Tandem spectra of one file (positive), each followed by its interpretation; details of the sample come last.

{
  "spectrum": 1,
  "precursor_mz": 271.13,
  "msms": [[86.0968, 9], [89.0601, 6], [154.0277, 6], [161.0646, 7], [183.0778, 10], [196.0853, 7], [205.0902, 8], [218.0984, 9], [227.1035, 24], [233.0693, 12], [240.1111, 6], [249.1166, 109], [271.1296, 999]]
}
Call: Small ions: 89.0601 C4H9O2+, 86.0968 C5H12N+. Observed at 194 s.

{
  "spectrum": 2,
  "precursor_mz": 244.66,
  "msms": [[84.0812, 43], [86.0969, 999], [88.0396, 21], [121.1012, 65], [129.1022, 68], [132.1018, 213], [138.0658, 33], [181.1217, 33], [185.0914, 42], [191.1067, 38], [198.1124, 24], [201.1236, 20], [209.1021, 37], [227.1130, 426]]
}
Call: Unknown. Observed at 191 s.

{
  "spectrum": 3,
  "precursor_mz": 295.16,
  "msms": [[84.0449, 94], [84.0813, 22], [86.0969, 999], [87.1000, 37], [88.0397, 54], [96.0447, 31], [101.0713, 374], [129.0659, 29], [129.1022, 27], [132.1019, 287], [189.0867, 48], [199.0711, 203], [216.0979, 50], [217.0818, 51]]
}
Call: Small ions: 132.1019 C6H14NO2+, 101.0713 C4H9N2O+, 88.0397 C3H6NO2+, 86.0969 C5H12N+, 84.0449 C4H6NO+. Observed at 195 s.

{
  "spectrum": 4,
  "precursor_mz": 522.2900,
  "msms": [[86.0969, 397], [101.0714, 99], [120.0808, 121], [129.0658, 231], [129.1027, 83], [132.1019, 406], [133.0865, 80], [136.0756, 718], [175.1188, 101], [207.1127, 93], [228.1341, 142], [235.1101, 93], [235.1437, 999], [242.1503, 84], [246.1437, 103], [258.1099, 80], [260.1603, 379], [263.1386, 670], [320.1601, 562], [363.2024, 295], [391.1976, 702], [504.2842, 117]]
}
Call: Small ions: 136.0756 C8H10NO+, 133.0865 C6H13O3+, 132.1019 C6H14NO2+, 129.1027 C6H13N2O+, 129.0658 C5H9N2O2+, 120.0808 C8H10N+, 101.0714 C4H9N2O+, 86.0969 C5H12N+. Observed at 186 s.

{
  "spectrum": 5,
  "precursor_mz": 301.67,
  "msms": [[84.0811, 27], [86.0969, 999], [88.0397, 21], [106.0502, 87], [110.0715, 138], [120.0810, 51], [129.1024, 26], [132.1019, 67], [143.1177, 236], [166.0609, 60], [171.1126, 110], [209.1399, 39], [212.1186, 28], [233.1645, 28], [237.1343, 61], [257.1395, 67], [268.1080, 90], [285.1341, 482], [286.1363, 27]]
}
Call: Small ions: 86.0969 C5H12N+. Observed at 189 s.

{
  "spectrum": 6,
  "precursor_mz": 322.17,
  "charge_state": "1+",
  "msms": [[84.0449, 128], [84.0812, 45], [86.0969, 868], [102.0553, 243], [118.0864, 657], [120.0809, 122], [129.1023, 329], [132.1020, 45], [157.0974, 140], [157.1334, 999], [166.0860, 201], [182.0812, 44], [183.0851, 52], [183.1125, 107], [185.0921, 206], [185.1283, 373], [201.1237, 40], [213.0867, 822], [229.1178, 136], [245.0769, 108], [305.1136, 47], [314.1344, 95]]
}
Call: Small ions: 157.1334 C8H17N2O+, 129.1023 C6H13N2O+, 120.0809 C8H10N+, 118.0864 C5H12NO2+, 102.0553 C4H8NO2+, 86.0969 C5H12N+, 84.0449 C4H6NO+. Observed at 185 s.

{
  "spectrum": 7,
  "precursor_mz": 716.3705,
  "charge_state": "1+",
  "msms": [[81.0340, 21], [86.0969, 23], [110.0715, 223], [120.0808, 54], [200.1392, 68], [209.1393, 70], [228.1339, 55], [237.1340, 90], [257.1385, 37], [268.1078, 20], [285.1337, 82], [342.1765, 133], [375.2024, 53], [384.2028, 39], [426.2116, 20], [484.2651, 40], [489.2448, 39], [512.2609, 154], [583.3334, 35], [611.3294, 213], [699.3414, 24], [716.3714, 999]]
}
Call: Small ions: 120.0808 C8H10N+, 110.0715 C5H8N3+, 86.0969 C5H12N+, 81.0340 C5H5O+. Observed at 201 s.

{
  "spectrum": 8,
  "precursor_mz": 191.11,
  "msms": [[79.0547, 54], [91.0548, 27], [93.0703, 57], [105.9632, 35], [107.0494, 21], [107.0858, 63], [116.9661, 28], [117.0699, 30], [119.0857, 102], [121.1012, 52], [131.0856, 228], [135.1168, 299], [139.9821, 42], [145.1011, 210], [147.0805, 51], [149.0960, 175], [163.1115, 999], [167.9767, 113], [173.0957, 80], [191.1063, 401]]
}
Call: No confident match or formula. Observed at 189 s.

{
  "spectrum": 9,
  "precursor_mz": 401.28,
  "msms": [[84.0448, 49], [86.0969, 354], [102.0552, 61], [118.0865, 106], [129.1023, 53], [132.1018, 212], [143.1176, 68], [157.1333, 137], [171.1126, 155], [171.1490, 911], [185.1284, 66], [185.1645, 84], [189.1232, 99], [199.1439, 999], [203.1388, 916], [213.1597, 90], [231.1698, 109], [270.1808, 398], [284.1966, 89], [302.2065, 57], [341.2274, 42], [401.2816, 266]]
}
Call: Small ions: 171.1126 C8H15N2O2+, 132.1018 C6H14NO2+, 129.1023 C6H13N2O+, 118.0865 C5H12NO2+, 102.0552 C4H8NO2+, 86.0969 C5H12N+. Observed at 186 s.

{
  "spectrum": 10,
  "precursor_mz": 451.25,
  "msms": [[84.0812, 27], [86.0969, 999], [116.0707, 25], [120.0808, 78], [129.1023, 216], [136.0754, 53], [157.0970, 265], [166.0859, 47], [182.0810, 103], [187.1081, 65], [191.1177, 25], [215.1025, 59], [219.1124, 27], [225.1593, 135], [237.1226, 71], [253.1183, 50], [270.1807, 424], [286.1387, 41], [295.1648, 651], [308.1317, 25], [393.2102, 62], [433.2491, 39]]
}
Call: Small ions: 157.0970 C7H13N2O2+, 129.1023 C6H13N2O+, 120.0808 C8H10N+, 86.0969 C5H12N+. Observed at 191 s.

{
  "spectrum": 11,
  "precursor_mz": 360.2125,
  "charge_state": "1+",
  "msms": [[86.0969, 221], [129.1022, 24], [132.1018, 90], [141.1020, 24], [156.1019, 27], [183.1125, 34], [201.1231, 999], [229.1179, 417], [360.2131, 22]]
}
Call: Small ions: 132.1018 C6H14NO2+, 86.0969 C5H12N+. Observed at 187 s.

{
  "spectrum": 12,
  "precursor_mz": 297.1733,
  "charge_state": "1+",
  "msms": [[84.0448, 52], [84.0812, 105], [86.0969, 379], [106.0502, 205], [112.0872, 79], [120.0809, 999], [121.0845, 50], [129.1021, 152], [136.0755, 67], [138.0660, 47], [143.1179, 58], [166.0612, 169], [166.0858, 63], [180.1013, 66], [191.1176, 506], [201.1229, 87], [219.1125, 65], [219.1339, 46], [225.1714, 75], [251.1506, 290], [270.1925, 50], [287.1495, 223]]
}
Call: Small ions: 143.1179 C7H15N2O+, 136.0755 C8H10NO+, 129.1021 C6H13N2O+, 120.0809 C8H10N+, 112.0872 C5H10N3+, 86.0969 C5H12N+, 84.0812 C5H10N+, 84.0448 C4H6NO+. Observed at 184 s.

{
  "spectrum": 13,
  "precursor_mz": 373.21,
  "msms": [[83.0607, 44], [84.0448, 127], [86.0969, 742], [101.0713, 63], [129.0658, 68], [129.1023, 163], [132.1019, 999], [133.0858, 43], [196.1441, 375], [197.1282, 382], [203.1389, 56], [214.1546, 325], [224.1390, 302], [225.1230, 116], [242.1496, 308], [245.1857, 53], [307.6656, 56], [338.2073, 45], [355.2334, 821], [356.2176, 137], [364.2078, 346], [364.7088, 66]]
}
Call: Small ions: 132.1019 C6H14NO2+, 129.1023 C6H13N2O+, 129.0658 C5H9N2O2+, 101.0713 C4H9N2O+, 86.0969 C5H12N+, 84.0448 C4H6NO+. Observed at 185 s.

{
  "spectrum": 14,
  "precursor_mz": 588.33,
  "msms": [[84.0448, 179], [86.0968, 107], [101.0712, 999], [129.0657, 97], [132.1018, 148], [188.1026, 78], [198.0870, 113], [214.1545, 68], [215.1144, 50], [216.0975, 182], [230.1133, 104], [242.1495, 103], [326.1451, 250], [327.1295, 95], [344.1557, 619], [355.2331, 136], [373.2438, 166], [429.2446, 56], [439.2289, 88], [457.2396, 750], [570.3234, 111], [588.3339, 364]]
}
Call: Small ions: 132.1018 C6H14NO2+, 129.0657 C5H9N2O2+, 101.0712 C4H9N2O+, 86.0968 C5H12N+, 84.0448 C4H6NO+. Observed at 190 s.

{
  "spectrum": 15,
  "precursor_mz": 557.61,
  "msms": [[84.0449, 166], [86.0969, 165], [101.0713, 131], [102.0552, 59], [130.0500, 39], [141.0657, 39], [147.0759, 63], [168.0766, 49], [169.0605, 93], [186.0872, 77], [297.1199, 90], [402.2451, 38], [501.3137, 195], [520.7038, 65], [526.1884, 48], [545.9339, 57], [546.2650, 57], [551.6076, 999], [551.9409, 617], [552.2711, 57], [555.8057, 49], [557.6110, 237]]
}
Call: Small ions: 169.0605 C7H9N2O3+, 147.0759 C5H11N2O3+, 102.0552 C4H8NO2+, 101.0713 C4H9N2O+, 86.0969 C5H12N+, 84.0449 C4H6NO+. Observed at 185 s.

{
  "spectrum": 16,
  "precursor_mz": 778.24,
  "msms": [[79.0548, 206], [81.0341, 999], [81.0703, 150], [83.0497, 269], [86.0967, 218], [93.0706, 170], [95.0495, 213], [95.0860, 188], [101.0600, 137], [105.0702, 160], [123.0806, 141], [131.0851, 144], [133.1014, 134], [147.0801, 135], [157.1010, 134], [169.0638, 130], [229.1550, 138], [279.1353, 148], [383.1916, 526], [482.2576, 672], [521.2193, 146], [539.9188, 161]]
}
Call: Small ions: 157.1010 C12H13+, 133.1014 C10H13+, 131.0851 C10H11+, 123.0806 C8H11O+, 105.0702 C8H9+, 101.0600 C5H9O2+, 95.0860 C7H11+, 95.0495 C6H7O+, 86.0967 C5H12N+, 83.0497 C5H7O+, 81.0703 C6H9+, 81.0341 C5H5O+, 79.0548 C6H7+. Observed at 201 s.

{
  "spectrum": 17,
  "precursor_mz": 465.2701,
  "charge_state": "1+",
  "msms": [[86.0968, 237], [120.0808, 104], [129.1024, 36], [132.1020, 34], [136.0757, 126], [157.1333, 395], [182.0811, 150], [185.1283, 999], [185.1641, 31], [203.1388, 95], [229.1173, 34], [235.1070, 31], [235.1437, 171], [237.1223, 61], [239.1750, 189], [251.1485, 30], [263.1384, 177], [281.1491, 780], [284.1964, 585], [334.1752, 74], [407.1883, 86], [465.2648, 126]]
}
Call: Small ions: 157.1333 C8H17N2O+, 136.0757 C8H10NO+, 120.0808 C8H10N+, 86.0968 C5H12N+. Observed at 190 s.

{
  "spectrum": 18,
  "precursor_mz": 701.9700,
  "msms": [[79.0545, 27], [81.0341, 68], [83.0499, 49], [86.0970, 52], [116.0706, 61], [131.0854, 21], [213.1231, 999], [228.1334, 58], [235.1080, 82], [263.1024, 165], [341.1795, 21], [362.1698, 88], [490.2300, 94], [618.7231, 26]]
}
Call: Small ions: 116.0706 C5H10NO2+, 86.0970 C5H12N+, 81.0341 C5H5O+. Observed at 191 s.

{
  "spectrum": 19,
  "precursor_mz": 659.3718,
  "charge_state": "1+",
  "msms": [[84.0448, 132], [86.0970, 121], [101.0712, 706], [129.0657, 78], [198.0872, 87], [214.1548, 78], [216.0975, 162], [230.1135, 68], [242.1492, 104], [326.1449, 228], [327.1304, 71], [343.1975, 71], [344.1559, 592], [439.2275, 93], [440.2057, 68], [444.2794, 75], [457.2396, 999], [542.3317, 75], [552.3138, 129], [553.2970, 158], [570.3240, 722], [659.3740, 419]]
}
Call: Small ions: 129.0657 C5H9N2O2+, 101.0712 C4H9N2O+, 86.0970 C5H12N+, 84.0448 C4H6NO+. Observed at 184 s.

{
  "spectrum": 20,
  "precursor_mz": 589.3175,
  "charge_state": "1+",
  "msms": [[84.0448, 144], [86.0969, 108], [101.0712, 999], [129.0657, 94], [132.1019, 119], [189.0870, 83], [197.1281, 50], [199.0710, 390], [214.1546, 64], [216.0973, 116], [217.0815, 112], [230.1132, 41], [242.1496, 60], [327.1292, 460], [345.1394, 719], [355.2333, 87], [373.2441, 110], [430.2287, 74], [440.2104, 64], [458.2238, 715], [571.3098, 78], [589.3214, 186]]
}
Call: Small ions: 132.1019 C6H14NO2+, 129.0657 C5H9N2O2+, 101.0712 C4H9N2O+, 86.0969 C5H12N+, 84.0448 C4H6NO+. Observed at 193 s.

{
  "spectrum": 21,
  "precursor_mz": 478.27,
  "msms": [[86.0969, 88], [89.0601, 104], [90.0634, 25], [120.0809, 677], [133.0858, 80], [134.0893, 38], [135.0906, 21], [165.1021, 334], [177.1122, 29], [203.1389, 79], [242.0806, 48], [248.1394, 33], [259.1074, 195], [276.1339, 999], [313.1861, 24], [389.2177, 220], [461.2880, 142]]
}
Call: Small ions: 165.1021 C9H13N2O+, 133.0858 C6H13O3+, 120.0809 C8H10N+, 89.0601 C4H9O2+, 86.0969 C5H12N+. Observed at 196 s.

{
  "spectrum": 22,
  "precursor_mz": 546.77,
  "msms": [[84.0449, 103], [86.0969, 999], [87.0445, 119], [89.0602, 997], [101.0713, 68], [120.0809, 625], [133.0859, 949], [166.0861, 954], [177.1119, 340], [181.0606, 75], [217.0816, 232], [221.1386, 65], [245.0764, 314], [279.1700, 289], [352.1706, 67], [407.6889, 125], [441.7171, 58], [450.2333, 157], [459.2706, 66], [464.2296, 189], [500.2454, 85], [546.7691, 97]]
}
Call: Small ions: 133.0859 C6H13O3+, 120.0809 C8H10N+, 101.0713 C4H9N2O+, 89.0602 C4H9O2+, 87.0445 C4H7O2+, 86.0969 C5H12N+, 84.0449 C4H6NO+. Observed at 204 s.

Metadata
Organism: Homo sapiens
Instrument: Q Exactive
Material: feces
Method: Q Exactive
Dataset: AMG SeedGrant
